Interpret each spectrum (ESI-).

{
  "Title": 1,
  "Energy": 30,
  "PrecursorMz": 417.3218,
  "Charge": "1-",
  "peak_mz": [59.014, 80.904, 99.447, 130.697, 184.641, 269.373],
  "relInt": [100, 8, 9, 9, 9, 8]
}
Ion formula C23H45O6-; adduct and structure open. A better scan would help confirm this. Confidence 0.96. RT = 1351 s.
Peak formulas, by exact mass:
59.014 C2H3O2-

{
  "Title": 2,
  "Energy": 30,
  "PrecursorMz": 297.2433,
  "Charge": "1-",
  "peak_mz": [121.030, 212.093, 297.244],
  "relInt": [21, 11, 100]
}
Best ion formula, uncertain: C18H33O3-. A better scan would help confirm this. The spectrum may be mixed. RT = 1352 s

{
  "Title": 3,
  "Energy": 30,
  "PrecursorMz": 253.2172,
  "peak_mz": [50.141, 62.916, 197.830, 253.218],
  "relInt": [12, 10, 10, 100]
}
Ion formula C16H29O2-; adduct and structure open. A better scan would help confirm this. RT = 1352 s

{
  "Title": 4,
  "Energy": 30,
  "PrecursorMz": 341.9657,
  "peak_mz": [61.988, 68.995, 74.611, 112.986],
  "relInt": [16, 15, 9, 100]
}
Likely inorganic or metal-containing ion. A better scan would help confirm this. Confidence 0.78. RT = 1352 s

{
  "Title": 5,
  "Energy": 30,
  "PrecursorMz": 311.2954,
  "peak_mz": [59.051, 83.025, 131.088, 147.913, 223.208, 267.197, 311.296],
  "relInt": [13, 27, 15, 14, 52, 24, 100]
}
Ion formula C20H39O2-; adduct and structure open. A better scan would help confirm this. The spectrum may be mixed. RT = 1353 s

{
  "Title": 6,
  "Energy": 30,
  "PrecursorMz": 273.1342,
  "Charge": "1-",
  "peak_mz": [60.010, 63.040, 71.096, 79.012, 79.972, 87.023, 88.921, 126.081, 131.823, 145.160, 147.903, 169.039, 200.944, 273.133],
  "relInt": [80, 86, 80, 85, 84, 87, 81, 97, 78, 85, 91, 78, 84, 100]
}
Best ion formula, uncertain: C13H21O6-. A better scan would help confirm this. Much of the strong signal is not assigned to this ion. RT = 1354 s

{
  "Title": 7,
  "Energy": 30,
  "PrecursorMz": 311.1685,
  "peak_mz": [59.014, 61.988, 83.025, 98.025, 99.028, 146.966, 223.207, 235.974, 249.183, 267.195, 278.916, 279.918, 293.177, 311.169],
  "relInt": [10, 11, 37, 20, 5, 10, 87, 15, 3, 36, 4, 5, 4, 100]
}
No formula scored well. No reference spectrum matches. The spectrum may be mixed. RT = 1355 s

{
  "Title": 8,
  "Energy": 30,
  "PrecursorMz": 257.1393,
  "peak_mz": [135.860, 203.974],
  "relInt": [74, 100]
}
Best ion formula, uncertain: C13H21O5-. A better scan would help confirm this. The spectrum may be mixed. RT = 1356 s

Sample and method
Sample origin: Caenorhabditis elegans
Instrument: Thermo Orbitrap ID-X Tribrid
This injection: time: day 1 adult; genotype: wild type; material: whole worms (day 1 adults); method: negative mode lipidomics, C18; medium: NGM plates with OP50, 51 mM NaCl; sample source: C.Elegans tissue
Data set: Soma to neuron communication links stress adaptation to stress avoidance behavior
